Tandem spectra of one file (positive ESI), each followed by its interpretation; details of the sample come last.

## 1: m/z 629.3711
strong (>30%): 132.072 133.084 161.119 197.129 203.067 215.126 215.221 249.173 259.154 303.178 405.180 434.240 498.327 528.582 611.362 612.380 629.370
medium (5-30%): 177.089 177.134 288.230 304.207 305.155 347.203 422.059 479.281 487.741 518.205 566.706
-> Best ion formula, uncertain: C29H57O14+. This ion alone may not settle the call. Much of the strong signal is not assigned to this ion. Eluted at 237 s.

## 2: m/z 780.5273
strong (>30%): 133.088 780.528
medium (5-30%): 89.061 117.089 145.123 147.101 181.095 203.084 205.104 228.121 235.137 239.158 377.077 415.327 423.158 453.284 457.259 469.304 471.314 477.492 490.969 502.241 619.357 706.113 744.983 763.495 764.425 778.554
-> Losses from the precursor: NH3 to 763.495. Low-mass fragments fit 89.061 C4H9O2+. Possible markers: 89.061 (polyethylene glycol unit). Eluted at 246 s.

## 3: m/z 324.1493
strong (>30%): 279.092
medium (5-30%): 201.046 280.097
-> Losses from the precursor: C2H7N to 279.092. Formula candidates: C22H18N3+ 0.57. Eluted at 271 s.

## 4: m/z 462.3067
strong (>30%): 85.066 [C5H9O+] 87.082 [C5H11O+] 89.058 [C4H9O2+] 91.059 101.065 103.077 123.114 129.101 133.086 [C6H13O3+] 133.108 147.099 169.101 [C13H13+] 191.132 249.216 264.181 [C12H26NO5+] 268.226 [C16H30NO2+] 269.232 270.242 [C16H32NO2+] 275.167 279.191 284.171 [C11H26NO7+] 293.192 339.205 351.241 372.230 409.272 424.169 425.177
-> Best ion formula, uncertain: C23H44NO8+. This spectrum alone may not be enough to confirm it. Estimated probability 0.66. Eluted at 273 s.

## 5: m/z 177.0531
strong (>30%): 149.023 [C8H5O3+]
medium (5-30%): 150.027 177.049
weak (<5%): 135.925
-> Likely formula C10H8O3 ([M+H]+, ion C10H9O3+). Estimated probability 0.78. Eluted at 283 s.

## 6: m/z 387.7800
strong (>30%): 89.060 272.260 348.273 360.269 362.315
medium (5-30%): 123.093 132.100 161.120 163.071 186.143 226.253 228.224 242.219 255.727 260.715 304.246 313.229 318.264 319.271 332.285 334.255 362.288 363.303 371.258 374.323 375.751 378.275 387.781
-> Low-mass fragments fit 123.093 C7H11N2+, 89.060 C4H9O2+. Possible markers: 89.060 (polyethylene glycol unit). Eluted at 299 s.

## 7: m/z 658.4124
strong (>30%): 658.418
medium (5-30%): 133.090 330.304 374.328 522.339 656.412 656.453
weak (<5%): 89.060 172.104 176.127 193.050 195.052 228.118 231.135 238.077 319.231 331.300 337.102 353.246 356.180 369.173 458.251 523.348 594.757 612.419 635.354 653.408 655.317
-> Low-mass fragments fit 89.060 C4H9O2+. Possible markers: 89.060 (polyethylene glycol unit). Eluted at 317 s.

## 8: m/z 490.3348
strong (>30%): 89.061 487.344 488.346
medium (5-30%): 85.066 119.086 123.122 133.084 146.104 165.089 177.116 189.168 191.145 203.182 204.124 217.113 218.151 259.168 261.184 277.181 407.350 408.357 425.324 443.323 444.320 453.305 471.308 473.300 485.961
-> Low-mass fragments fit 89.061 C4H9O2+. Possible markers: 89.061 (polyethylene glycol unit). Eluted at 320 s.

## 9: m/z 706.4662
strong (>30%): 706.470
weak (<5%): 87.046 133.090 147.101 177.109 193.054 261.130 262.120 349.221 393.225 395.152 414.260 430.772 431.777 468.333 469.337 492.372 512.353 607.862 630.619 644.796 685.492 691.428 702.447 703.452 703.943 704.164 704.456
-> Formula candidates: C43H64NO7+ 0.12. Eluted at 325 s.

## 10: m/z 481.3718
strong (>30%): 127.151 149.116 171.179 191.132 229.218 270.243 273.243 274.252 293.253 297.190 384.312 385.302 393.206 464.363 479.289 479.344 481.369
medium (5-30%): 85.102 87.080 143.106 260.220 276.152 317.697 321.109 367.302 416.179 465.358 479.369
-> Low-mass fragments fit 149.116 C7H17O3+, 85.102 C6H13+. Eluted at 354 s.

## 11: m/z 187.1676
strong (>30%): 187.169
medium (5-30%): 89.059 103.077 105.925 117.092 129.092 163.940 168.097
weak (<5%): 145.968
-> Best ion formula, uncertain: C11H23O2+. This scan alone may not settle the call. Eluted at 356 s.

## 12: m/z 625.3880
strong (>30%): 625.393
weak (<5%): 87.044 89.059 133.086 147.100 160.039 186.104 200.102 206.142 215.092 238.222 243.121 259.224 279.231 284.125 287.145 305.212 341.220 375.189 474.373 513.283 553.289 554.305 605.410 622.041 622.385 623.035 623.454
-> Low-mass fragments fit 89.059 C4H9O2+, 87.044 C4H7O2+. Possible markers: 89.059 (polyethylene glycol unit). Eluted at 370 s.

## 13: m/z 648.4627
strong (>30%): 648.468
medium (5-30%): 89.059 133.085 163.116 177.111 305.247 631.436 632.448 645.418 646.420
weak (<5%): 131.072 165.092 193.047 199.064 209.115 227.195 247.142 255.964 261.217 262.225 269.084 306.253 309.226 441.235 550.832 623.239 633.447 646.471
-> Losses from the precursor: NH3 to 631.436. Low-mass fragments fit 89.059 C4H9O2+. Possible markers: 89.059 (polyethylene glycol unit). Eluted at 403 s.

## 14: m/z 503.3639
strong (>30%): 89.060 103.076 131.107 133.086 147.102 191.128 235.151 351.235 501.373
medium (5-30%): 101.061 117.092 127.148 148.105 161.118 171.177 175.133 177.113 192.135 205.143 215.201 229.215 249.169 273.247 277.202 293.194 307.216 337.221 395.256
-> Low-mass fragments fit 127.148 C9H19+, 89.060 C4H9O2+. Possible markers: 89.060 (polyethylene glycol unit). Eluted at 425 s.

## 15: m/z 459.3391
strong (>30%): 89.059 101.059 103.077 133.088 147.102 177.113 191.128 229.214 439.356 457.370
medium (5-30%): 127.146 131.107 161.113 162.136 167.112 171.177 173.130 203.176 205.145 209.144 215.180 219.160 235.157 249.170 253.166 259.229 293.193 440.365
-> Low-mass fragments fit 127.146 C9H19+, 89.059 C4H9O2+. Possible markers: 89.059 (polyethylene glycol unit). Eluted at 434 s.

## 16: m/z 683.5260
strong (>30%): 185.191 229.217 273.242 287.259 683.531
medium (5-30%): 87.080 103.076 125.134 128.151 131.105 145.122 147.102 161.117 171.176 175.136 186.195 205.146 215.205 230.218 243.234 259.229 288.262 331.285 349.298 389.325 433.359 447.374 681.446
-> Formula candidates: C43H71O6+ 0.34. Eluted at 438 s.

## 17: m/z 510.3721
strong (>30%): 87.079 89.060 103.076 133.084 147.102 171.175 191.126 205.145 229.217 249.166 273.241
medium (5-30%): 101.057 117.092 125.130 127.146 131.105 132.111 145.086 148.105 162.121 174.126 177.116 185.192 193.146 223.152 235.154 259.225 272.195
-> Low-mass fragments fit 132.111 C5H14N3O+, 127.146 C9H19+, 89.060 C4H9O2+. Possible markers: 89.060 (polyethylene glycol unit). Eluted at 442 s.

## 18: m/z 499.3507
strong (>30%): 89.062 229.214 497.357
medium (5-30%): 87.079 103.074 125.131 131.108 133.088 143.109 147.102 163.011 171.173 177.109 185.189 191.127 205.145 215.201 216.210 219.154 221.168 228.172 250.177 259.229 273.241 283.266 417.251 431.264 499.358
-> Low-mass fragments fit 125.131 C9H17+. Eluted at 445 s.

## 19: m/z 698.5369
strong (>30%): 311.294 [C20H39O2+] 698.539 [C36H76NO11+ (precursor)]
medium (5-30%): 312.297
weak (<5%): 681.522 [C36H73O11+]
-> Tentatively CCCCCCCCCCCCCCCCCC(=O)OCCOCCOCCOCCOCCOCCOCCOCCOCCO or a related isomer (C36H72O11, [M+NH4]+). Estimated probability 0.69. Eluted at 489 s.
Ranked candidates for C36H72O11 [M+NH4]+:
- CCCCCCCCCCCCCCCCCC(=O)OCCOCCOCCOCCOCCOCCOCCOCCOCCO: 69%
- other: 31%

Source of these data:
Acquired on: maXis
Run type: blank
Study: skin swabs
Keywords: skin swabs, lesions
Repository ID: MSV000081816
